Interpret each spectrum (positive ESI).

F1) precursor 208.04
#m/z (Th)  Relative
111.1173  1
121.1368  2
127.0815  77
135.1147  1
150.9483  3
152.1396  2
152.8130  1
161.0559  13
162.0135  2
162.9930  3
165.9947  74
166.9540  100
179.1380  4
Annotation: Likely inorganic or metal-containing ion. A better scan would help confirm this. Elutes at 24.3 min.

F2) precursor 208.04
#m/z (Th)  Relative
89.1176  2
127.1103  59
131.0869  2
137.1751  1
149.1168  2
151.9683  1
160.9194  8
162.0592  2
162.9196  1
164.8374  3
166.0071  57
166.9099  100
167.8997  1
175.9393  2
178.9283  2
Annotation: Likely inorganic or metal-containing ion. A better scan would help confirm this. Elutes at 24.1 min.

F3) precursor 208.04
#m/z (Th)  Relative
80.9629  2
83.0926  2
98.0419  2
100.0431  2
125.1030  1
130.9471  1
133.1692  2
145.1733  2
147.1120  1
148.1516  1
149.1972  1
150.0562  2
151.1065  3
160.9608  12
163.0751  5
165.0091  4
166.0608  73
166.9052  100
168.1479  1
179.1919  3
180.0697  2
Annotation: Likely inorganic or metal-containing ion. A better scan would help confirm this. Elutes at 24.4 min.

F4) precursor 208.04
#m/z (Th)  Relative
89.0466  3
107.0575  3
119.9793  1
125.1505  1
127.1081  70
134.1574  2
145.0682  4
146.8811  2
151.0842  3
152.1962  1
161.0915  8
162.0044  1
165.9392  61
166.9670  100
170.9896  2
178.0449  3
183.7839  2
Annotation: Likely inorganic or metal-containing ion. A better scan would help confirm this. Elutes at 24.4 min.

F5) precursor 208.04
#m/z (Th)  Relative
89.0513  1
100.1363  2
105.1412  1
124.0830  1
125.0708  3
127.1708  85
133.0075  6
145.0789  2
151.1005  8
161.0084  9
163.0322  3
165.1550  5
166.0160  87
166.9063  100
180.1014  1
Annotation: Likely inorganic or metal-containing ion. A better scan would help confirm this. Elutes at 24.5 min.

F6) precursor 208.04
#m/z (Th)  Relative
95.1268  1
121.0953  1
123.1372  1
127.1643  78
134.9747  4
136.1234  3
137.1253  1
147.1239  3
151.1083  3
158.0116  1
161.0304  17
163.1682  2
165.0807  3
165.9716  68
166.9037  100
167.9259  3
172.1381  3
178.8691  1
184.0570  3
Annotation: Likely inorganic or metal-containing ion. A better scan would help confirm this. Elutes at 24.4 min.

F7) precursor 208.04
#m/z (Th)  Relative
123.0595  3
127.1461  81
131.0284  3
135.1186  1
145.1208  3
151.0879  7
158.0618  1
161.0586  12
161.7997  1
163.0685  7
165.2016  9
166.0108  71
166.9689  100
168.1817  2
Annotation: Likely inorganic or metal-containing ion. A better scan would help confirm this. Elutes at 24.3 min.

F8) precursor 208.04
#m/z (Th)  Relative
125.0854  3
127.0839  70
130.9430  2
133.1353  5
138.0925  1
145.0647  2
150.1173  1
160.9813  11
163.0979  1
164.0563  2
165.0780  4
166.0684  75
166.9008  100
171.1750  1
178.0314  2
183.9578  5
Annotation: Likely inorganic or metal-containing ion. A better scan would help confirm this. Elutes at 24.2 min.

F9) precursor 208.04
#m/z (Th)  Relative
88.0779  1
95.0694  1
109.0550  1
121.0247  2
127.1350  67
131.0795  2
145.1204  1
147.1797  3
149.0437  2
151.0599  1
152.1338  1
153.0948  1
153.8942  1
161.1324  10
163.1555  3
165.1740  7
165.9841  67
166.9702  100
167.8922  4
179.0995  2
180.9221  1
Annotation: Likely inorganic or metal-containing ion. Elutes at 24.3 min.

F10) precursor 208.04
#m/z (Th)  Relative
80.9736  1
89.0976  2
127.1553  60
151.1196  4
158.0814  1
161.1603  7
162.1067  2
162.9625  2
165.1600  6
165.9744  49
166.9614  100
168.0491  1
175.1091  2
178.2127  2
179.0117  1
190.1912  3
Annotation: Likely inorganic or metal-containing ion. A better scan would help confirm this. Elutes at 24.5 min.

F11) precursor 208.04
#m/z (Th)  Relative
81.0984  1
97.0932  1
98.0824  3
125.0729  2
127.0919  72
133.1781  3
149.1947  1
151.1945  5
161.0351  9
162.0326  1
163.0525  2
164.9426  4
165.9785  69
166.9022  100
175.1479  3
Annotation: Likely inorganic or metal-containing ion. Elutes at 24.2 min.

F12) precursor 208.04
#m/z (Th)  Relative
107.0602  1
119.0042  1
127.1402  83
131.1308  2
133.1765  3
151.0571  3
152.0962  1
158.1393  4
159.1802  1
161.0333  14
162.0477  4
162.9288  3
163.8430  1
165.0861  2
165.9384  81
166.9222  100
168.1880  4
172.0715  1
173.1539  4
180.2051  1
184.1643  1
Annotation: Likely inorganic or metal-containing ion. A better scan would help confirm this. Elutes at 24.3 min.

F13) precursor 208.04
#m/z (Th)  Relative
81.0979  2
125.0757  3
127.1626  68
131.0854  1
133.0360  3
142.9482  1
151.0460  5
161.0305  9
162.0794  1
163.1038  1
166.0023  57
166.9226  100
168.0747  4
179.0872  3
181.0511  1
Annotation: Likely inorganic or metal-containing ion. A better scan would help confirm this. Elutes at 24.3 min.

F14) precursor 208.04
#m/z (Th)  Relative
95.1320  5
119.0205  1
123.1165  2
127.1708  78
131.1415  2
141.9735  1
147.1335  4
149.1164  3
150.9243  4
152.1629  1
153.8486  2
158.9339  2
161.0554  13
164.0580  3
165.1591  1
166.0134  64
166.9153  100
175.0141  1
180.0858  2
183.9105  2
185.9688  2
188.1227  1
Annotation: Likely inorganic or metal-containing ion. A better scan would help confirm this. Elutes at 24.2 min.

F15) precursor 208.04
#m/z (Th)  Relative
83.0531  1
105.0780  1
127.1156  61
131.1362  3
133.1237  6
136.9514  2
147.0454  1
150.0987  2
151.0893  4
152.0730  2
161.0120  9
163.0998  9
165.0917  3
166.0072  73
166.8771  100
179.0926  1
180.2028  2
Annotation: Likely inorganic or metal-containing ion. A better scan would help confirm this. Elutes at 24.1 min.

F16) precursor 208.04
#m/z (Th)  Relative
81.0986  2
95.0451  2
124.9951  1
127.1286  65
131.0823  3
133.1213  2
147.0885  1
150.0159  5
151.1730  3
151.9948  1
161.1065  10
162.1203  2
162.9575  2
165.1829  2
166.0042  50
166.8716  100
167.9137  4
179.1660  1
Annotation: Likely inorganic or metal-containing ion. A better scan would help confirm this. Elutes at 24.4 min.

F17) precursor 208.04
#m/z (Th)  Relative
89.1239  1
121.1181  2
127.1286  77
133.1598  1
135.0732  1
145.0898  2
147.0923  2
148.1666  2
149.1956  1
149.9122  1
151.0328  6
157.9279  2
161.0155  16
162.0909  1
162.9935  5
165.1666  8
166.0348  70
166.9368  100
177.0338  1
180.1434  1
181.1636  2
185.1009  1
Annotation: Likely inorganic or metal-containing ion. A better scan would help confirm this. Elutes at 24.2 min.

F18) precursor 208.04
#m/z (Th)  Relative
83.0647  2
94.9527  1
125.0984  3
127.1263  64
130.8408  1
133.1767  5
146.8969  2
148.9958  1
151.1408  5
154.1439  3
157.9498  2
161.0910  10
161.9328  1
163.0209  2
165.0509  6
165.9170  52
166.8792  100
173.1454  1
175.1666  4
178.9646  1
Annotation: Likely inorganic or metal-containing ion. A better scan would help confirm this. Elutes at 24.1 min.

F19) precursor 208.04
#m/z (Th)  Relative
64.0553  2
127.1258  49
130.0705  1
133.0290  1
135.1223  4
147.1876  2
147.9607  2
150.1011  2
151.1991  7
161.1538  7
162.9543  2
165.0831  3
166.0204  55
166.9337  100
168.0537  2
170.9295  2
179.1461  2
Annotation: Likely inorganic or metal-containing ion. A better scan would help confirm this. Elutes at 24.2 min.

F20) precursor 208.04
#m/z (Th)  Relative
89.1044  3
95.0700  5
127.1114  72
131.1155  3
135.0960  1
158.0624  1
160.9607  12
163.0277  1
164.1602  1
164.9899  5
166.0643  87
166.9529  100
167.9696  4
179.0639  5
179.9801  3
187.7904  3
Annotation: Likely inorganic or metal-containing ion. A better scan would help confirm this. Elutes at 24.1 min.

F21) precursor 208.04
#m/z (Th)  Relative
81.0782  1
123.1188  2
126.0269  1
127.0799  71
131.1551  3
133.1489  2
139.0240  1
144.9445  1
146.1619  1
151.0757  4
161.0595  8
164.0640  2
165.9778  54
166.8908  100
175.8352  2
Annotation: Likely inorganic or metal-containing ion. A better scan would help confirm this. Elutes at 24.4 min.

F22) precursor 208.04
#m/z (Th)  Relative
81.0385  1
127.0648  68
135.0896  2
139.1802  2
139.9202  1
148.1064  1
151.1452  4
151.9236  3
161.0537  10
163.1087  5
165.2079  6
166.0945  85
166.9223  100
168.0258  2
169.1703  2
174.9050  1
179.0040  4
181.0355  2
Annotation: Likely inorganic or metal-containing ion. A better scan would help confirm this. Elutes at 24.0 min.

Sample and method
Organism: Thalassiosira pseudonana
Instrument: Thermo Scientific LTQ FT Ultra
Sample metadata: extract: 90:10 water:acetonitrile; method: reverse phase LC, LTQ FT Ultra, ESI positive
Dataset: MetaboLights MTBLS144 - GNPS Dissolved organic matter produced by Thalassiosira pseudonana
